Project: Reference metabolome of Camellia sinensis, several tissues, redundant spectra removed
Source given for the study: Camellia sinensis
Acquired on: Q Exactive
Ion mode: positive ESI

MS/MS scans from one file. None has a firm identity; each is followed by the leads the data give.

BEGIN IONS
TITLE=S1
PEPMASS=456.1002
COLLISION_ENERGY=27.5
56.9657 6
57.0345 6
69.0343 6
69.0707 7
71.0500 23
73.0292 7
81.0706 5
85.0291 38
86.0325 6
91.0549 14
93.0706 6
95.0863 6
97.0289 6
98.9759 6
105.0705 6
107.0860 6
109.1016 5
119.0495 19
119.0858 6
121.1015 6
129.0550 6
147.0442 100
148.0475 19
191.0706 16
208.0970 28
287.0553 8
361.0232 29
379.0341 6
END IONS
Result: Low-mass fragments fit 129.0550 C6H9O3+, 121.1015 C9H13+, 119.0858 C9H11+, 109.1016 C8H13+, 107.0860 C8H11+, 105.0705 C8H9+, 97.0289 C5H5O2+, 95.0863 C7H11+, 93.0706 C7H9+, 91.0549 C7H7+, 85.0291 C4H5O2+, 81.0706 C6H9+.

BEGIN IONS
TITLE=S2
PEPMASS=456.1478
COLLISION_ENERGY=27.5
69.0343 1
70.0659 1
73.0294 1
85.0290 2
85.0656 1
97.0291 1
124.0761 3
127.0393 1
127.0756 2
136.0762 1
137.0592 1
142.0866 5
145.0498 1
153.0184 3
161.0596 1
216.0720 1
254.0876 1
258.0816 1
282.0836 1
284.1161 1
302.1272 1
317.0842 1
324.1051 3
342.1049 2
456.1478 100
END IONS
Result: Losses from the precursor: C5H8O4 to 324.1051. Low-mass fragments fit 145.0498 C6H9O4+, 142.0866 C7H12NO2+, 136.0762 C8H10NO+, 127.0756 C7H11O2+, 127.0393 C6H7O3+, 124.0761 C7H10NO+, 97.0291 C5H5O2+, 85.0656 C5H9O+, 85.0290 C4H5O2+.

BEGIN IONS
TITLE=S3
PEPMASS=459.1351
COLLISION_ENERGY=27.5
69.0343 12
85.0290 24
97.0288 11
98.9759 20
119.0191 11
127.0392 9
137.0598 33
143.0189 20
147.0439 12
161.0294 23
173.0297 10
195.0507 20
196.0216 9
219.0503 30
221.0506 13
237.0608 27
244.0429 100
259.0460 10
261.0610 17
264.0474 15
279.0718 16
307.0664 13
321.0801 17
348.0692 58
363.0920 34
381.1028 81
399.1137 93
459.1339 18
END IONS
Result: Losses from the precursor: C2H4O2 to 399.1137, C6H12O6 to 279.0718. Low-mass fragments fit 127.0392 C6H7O3+, 97.0288 C5H5O2+, 85.0290 C4H5O2+.
